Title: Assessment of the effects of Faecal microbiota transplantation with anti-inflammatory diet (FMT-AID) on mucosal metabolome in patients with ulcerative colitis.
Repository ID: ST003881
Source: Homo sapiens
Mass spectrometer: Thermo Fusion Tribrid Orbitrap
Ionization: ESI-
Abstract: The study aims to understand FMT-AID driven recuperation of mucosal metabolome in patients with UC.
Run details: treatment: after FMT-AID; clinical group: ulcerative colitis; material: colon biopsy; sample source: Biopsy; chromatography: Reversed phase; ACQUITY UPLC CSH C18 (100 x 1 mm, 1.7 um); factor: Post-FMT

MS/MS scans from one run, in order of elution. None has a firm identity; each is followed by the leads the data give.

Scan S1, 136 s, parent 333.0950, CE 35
- +++, 50-100%: 89.0239 [C3H5O3-]
- ++, 10-50%: 243.0619 [C9H11N2O6-]
- +, 0-10%: 88.9875 [C2HO4-], 110.0242 [C5H4NO2-], 155.9512, 157.9661, 200.0012, 287.0445
ID: Best ion formula, uncertain: C12H17N2O9-. Estimated probability 0.60.

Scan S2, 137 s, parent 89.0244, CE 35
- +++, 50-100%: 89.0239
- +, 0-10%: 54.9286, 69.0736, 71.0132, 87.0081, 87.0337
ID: Ion formula C3H5O3-; adduct and structure open.

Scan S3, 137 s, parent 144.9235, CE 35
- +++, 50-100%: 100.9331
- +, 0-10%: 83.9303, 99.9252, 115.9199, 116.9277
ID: Reads as inorganic or metal-containing ion. Estimated probability 0.80.

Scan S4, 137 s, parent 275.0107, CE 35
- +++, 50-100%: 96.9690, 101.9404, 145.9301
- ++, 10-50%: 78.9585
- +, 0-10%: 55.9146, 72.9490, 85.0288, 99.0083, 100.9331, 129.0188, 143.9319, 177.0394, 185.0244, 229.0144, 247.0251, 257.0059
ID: Reads as inorganic or metal-containing ion. Estimated probability 0.80.

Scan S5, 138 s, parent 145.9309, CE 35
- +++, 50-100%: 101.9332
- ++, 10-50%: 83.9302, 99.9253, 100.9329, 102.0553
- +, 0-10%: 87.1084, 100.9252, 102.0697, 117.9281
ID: Reads as inorganic or metal-containing ion. Estimated probability 0.80.

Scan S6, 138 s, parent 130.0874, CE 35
- +++, 50-100%: 88.0399 [C3H6NO2-]
- ++, 10-50%: 61.9879, 130.0867 [C6H12NO2- (precursor)]
ID: Ion formula C6H12NO2-; adduct and structure open. A better scan would help confirm this. Estimated probability 0.91. The spectrum may be mixed.

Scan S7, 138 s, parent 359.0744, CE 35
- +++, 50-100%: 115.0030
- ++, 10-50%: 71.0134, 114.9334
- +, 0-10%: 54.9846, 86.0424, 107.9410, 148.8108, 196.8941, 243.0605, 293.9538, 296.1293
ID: Formula: undetermined. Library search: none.

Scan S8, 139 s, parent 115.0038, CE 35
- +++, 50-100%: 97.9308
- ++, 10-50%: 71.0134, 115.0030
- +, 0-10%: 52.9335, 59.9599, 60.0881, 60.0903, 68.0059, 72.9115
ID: Ion formula C4H3O4-; adduct and structure open. A better scan would help confirm this.
